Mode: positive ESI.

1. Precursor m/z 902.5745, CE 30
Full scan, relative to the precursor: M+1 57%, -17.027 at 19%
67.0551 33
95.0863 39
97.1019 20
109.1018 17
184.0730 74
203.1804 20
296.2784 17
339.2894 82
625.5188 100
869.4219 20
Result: Ion formula probably C47H85NO13P+. tR 2.5 min.
Peak assignments: 67.0551 = C5H7+; 95.0863 = C7H11+; 97.1019 = C7H13+; 109.1018 = C8H13+; 184.0730 = C9H12O4+•; 203.1804 = C15H23+; 625.5188 = C34H74O7P+

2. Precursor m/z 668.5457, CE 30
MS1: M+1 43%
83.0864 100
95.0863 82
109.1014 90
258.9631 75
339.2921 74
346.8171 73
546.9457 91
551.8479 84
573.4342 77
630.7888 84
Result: Ion formula probably C39H74NO7+. Much of the strong signal is not assigned to this ion. tR 2.5 min.

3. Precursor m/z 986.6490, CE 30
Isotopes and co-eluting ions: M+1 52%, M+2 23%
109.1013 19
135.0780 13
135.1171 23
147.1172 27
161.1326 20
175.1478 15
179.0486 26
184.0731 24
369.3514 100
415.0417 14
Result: By mass alone: 147.1172 C11H15+, 135.1171 C10H15+, 109.1013 C8H13+. No formula scored well. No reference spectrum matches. tR 2.5 min.

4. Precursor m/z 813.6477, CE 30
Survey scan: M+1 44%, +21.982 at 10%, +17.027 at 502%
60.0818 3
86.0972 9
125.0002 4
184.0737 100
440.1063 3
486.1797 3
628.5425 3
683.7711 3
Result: Ion formula probably C44H91N2NaO7P+. tR 2.5 min.
Peak assignments: 86.0972 = C5H12N+

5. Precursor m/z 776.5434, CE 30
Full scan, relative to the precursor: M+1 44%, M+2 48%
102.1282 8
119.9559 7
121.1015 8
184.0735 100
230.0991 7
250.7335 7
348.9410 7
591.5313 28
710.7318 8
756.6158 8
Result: Likely formula C41H78NO10P ([M+H]+, ion C41H79NO10P+). Class: Glycerophospholipids. tR 2.7 min.
Peak assignments: 102.1282 = C6H16N+; 121.1015 = C9H13+; 184.0735 = C5H15NO4P+

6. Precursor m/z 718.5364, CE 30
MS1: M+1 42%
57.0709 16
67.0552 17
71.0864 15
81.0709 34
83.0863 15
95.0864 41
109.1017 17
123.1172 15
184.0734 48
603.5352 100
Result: The ion is C39H77NO8P+. Class: Glycerophospholipids. tR 2.7 min.
Peak assignments: 57.0709 = C4H9+; 67.0552 = C5H7+; 71.0864 = C5H11+; 81.0709 = C6H9+; 83.0863 = C6H11+; 95.0864 = C7H11+; 109.1017 = C8H13+; 123.1172 = C9H15+; 184.0734 = C5H15NO4P+

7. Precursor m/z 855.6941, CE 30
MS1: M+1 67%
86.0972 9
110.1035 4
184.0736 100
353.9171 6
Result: Ion formula probably C49H96N2O7P+. tR 2.7 min.
Peak assignments: 86.0972 = C5H12N+; 184.0736 = C5H15NO4P+

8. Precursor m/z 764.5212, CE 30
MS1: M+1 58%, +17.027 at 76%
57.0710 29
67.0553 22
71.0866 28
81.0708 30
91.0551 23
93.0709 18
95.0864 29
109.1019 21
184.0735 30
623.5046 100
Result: The ion is C43H75NO8P+. Class: Glycerophospholipids. tR 2.8 min.
Peak assignments: 57.0710 = C4H9+; 67.0553 = C5H7+; 71.0866 = C5H11+; 81.0708 = C6H9+; 91.0551 = C7H7+; 93.0709 = C7H9+; 95.0864 = C7H11+; 109.1019 = C8H13+; 184.0735 = C5H15NO4P+

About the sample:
Organism: Homo sapiens
Instrument: Thermo Q Exactive Orbitrap
Method: reversed-phase C18, positive mode
Material: whole blood
Extract: methanol
Clinical group: healthy control
Sample: sample source: Whole blood; disease state: Healthy control
Project: Untargeted lipidomics characterization of blood samples from patients with maple syrup urine disease (MSUD) in comparison to healthy controls
